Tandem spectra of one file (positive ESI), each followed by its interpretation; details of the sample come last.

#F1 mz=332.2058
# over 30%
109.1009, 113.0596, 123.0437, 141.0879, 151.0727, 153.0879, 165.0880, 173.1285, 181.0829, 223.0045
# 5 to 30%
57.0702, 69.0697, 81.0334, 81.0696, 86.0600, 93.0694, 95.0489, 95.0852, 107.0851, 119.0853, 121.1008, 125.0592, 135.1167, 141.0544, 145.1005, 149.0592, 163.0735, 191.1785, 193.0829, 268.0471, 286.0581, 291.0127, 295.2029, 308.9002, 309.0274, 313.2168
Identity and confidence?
Tentative composition C16H30NO6+. A better scan would help confirm this. Much of the strong signal is not assigned to this ion. RT 2.3 min.

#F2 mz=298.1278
# over 30%
253.0700 [C12H13O6+]
# 5 to 30%
57.0700 [C4H9+], 67.0544 [C5H7+], 69.0698 [C5H9+], 71.0855 [C5H11+], 81.0697 [C6H9+], 83.0853 [C6H11+], 95.0851 [C7H11+], 97.1010 [C7H13+], 99.0804 [C6H11O+], 107.0852 [C8H11+], 109.1010 [C8H13+], 123.1162 [C9H15+], 135.1167 [C10H15+], 147.1168 [C11H15+], 173.0424, 191.0336, 205.0802, 209.0437 [C10H9O5+], 230.0699, 235.0595 [C12H11O5+], 237.1057, 248.0792, 249.1064, 254.0752, 256.2629, 279.2312, 298.1319
# up to 5%
55.0545 [C4H7+], 97.0643 [C6H9O+], 121.1008, 154.0853 [C8H12NO2+], 163.1471 [C12H19+], 173.0556, 261.2205, 275.0199
Identity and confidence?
Tentative composition C14H20NO6+. RT 2.3 min.

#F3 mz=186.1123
# over 30%
57.0701 [C4H9+], 81.0697 [C6H9+], 85.0282 [C4H5O2+], 102.0548 [C4H8NO2+], 102.0912 [C5H12NO+], 121.1010
# 5 to 30%
67.0542 [C5H7+], 79.0541 [C6H7+], 85.0646 [C5H9O+], 93.0697 [C7H9+], 95.0854 [C7H11+], 107.0854 [C8H11+], 122.1043, 123.0801 [C8H11O+], 123.1166, 125.0594 [C7H9O2+], 139.0752 [C8H11O2+], 139.1116, 149.0958, 167.0702, 167.1063
# up to 5%
56.9649, 57.0337, 69.0334, 70.0650 [C4H8N+], 82.0731, 83.0490, 84.0807, 84.9596, 88.0214, 97.0647, 111.0802, 121.0647 [C8H9O+], 140.0788, 151.0744, 168.1111
What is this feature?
Ion C9H16NO3+, likely [M+H]+ of C9H15NO3; structure open. RT 2.3 min.
Possible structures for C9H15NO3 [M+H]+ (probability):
- CC(=O)CC(=O)NC(=O)CC(C)C (in silico) 0.07
- 2-methyl-N-(3-oxobutanoyl)butanamide, CCC(C)C(=O)NC(=O)CC(C)=O 0.06
- N-(3-oxobutanoyl)pentanamide, CCCCC(=O)NC(=O)CC(C)=O 0.04
- other 0.83

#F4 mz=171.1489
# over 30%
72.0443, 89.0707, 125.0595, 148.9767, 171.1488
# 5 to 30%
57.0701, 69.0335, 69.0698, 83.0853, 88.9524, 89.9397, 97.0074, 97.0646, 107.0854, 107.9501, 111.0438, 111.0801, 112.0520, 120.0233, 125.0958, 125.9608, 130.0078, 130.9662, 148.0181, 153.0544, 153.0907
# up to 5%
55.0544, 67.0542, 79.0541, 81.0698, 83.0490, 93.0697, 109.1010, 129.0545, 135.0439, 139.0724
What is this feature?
Tentative composition C9H19N2O+. RT 2.3 min.

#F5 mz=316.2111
# over 30%
102.0911 [C5H12NO+], 275.0521, 316.2108 [C16H30NO5+ (precursor)]
# 5 to 30%
62.0601 [C2H8NO+], 81.0697 [C6H9+], 123.1165 [C9H15+]
# up to 5%
84.0806, 103.0943, 115.0388 [C5H7O3+], 116.1068, 128.1067, 130.0650, 184.1691, 216.1226, 276.0554
Best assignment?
Ion C16H30NO5+, likely [M+H]+ of C16H29NO5; structure open. RT 2.3 min.
Possible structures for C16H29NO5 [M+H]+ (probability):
- COC(=O)CCC(=O)OCCN1C(C)(C)CC(O)CC1(C)C 0.11
- CC1(C)CC(OC(=O)CCCC(=O)O)CC(C)(C)N1CCO (in silico) 0.03
- COC(=O)CCC(=O)OC1CC(C)(C)N(CCO)C(C)(C)C1 (in silico) 0.03
- other 0.83

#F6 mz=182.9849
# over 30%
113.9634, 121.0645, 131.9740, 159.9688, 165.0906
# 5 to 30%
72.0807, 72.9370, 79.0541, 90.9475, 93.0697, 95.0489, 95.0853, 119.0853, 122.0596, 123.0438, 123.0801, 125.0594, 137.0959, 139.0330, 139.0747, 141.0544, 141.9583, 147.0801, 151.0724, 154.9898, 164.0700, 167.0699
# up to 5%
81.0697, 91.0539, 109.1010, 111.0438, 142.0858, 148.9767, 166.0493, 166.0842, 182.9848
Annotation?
Probably not a sample metabolite as such: iron adduct ion, FeC5H7N2O2+. A better scan would help confirm this. RT 2.4 min.

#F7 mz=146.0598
# over 30%
118.0648 [C8H8N+], 146.0597 [C9H8NO+ (precursor)]
# 5 to 30%
122.0190, 123.9640
# up to 5%
56.9649, 91.0542 [C7H7+], 100.0755, 100.1117, 105.0700, 117.0694, 119.0487, 119.0682, 119.0854, 124.0146, 128.0492 [C9H6N+]
Which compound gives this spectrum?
Tentative composition C9H8NO+. RT 2.4 min.

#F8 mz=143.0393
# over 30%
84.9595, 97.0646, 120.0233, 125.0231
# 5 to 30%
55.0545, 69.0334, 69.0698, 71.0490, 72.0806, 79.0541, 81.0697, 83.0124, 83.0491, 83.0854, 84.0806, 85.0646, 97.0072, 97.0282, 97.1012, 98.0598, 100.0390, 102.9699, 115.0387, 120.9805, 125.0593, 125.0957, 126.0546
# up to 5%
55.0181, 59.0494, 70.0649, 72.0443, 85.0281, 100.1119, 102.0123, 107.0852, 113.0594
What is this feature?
Fragments with one fitting formula: 98.0598 C5H8NO+, 97.0646 C6H9O+, 83.0491 C5H7O+, 81.0697 C6H9+, 79.0541 C6H7+, 71.0490 C4H7O+, 69.0698 C5H9+, 69.0334 C4H5O+. RT 2.4 min.

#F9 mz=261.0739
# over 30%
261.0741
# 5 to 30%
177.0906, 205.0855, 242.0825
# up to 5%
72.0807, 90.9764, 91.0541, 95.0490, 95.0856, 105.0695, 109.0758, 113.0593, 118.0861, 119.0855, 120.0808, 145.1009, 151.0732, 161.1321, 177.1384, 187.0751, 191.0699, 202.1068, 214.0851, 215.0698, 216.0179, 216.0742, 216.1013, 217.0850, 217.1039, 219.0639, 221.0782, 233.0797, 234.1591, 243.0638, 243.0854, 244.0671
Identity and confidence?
Mass differences fit H2O to 243.0638, CO to 233.0797, C2H2O to 219.0639, CO2 to 217.0850. Fragments with one fitting formula: 119.0855 C9H11+, 118.0861 C5H12NO2+, 113.0593 C6H9O2+, 109.0758 C6H9N2+, 105.0695 C8H9+, 95.0856 C7H11+, 95.0490 C6H7O+, 91.0541 C7H7+, 72.0807 C4H10N+. RT 2.4 min.

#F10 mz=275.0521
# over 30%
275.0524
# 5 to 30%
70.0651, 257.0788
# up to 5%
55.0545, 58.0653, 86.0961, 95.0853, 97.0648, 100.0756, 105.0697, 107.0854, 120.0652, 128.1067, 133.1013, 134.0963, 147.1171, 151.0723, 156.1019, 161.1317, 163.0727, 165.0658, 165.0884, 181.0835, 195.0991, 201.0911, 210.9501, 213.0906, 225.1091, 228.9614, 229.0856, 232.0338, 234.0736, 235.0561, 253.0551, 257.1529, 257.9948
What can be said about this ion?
Fragments with one fitting formula: 120.0652 C4H10NO3+, 107.0854 C8H11+, 105.0697 C8H9+, 97.0648 C6H9O+, 70.0651 C4H8N+, 58.0653 C3H8N+. RT 2.5 min.

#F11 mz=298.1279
# over 30%
71.0854 [C5H11+], 81.0696 [C6H9+], 95.0853 [C7H11+], 99.0803 [C6H11O+], 141.0658, 216.1230 [C10H18NO4+], 253.0700 [C12H13O6+], 256.2625, 279.2309, 298.1294 [C14H20NO6+ (precursor)]
# 5 to 30%
57.0701 [C4H9+], 67.0542 [C5H7+], 69.0698 [C5H9+], 83.0853 [C6H11+], 84.0808, 86.0963, 93.0698 [C7H9+], 97.0647 [C6H9O+], 97.1010 [C7H13+], 107.0853 [C8H11+], 109.1008 [C8H13+], 121.1008, 123.1166 [C9H15+], 135.1164 [C10H15+], 147.1168 [C11H15+], 151.0725, 159.0644 [C7H11O4+], 205.0809, 230.0699, 235.0590 [C12H11O5+], 237.1065, 248.0799, 249.1057, 257.2672, 261.2210, 280.2350
Which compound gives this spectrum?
Tentative composition C14H20NO6+. RT 2.5 min.

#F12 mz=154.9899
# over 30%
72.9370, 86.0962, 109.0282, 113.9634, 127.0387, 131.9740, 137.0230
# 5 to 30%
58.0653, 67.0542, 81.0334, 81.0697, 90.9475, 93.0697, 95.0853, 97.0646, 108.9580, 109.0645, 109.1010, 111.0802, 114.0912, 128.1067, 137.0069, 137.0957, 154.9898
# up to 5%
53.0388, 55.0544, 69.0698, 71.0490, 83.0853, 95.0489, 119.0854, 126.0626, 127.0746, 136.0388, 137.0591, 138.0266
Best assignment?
Probably not a sample metabolite as such: iron adduct ion, FeC4H7N2O+. RT 2.5 min.

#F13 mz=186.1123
# over 30%
57.0700 [C4H9+], 81.0697 [C6H9+], 85.0282 [C4H5O2+], 102.0547 [C4H8NO2+], 102.0911 [C5H12NO+], 121.1009
# 5 to 30%
67.0542 [C5H7+], 79.0541 [C6H7+], 85.0646 [C5H9O+], 93.0697 [C7H9+], 95.0853 [C7H11+], 107.0853 [C8H11+], 122.1042, 123.0801 [C8H11O+], 123.1166, 125.0595 [C7H9O2+], 139.0750 [C8H11O2+], 139.1116, 149.0956, 167.1062, 168.1111
# up to 5%
58.0734, 69.0698, 70.0651, 82.0730, 83.0854, 84.0807, 84.9595, 88.0213, 97.0647, 103.0579, 103.0944, 140.0792, 141.0907, 151.0746, 169.0861
Annotation?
Ion C9H16NO3+, likely [M+H]+ of C9H15NO3; structure open. RT 2.5 min.
Possible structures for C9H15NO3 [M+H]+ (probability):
- CC(=O)CC(=O)NC(=O)CC(C)C (in silico) 0.07
- 2-methyl-N-(3-oxobutanoyl)butanamide, CCC(C)C(=O)NC(=O)CC(C)=O 0.06
- N-(3-oxobutanoyl)pentanamide, CCCCC(=O)NC(=O)CC(C)=O 0.04
- other 0.83

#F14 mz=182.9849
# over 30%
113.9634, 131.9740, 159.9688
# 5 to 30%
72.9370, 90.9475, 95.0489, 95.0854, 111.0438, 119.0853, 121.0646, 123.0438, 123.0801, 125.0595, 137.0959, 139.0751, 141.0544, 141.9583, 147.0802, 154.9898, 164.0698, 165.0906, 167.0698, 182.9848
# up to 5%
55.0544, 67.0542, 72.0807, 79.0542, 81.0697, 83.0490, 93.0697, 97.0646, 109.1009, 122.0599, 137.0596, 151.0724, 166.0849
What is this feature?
Probably not a sample metabolite as such: iron adduct ion, FeC5H7N2O2+. A better scan would help confirm this. RT 2.6 min.

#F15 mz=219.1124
# over 30%
159.0913 [C10H11N2+], 160.0753 [C10H10NO+], 177.1021 [C10H13N2O+], 191.0699
# 5 to 30%
80.0273, 113.0594 [C6H9O2+], 139.0726, 151.0725, 163.0748 [C10H11O2+], 165.0904 [C10H13O2+], 173.0956, 192.0751, 201.0539, 201.1022 [C12H13N2O+], 219.1113 [C12H15N2O2+ (precursor)]
# up to 5%
57.0712, 81.0709, 91.0556, 93.0710, 95.0867, 105.0709, 120.0817, 121.1021, 123.1178, 131.0499, 131.0865, 132.0814, 135.0806 [C9H11O+], 137.0959 [C9H13O+], 145.1014, 159.1175, 161.0795, 172.9520, 178.1054, 183.1010, 202.0856 [C12H12NO2+]
Annotation?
Ion C12H15N2O2+, likely [M+H]+ of C12H14N2O2; structure open. RT 2.6 min.

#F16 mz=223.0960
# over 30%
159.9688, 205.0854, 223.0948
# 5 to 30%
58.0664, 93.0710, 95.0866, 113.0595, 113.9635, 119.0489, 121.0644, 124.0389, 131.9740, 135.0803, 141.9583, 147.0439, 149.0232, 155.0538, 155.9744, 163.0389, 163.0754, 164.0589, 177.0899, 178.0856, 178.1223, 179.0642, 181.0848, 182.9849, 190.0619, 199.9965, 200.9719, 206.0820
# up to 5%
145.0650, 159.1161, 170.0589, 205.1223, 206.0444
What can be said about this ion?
Ion C12H15O4+, likely [M+H]+ of C12H14O4; structure open. RT 2.6 min.

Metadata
Species: Alternaria
MS platform: Q Exactive
Time: 3 weeks
Material: fungal culture extract
Method: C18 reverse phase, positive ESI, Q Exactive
Extract: ethyl acetate
Project: Chemical and Genetic Fungal Diversity
Accession: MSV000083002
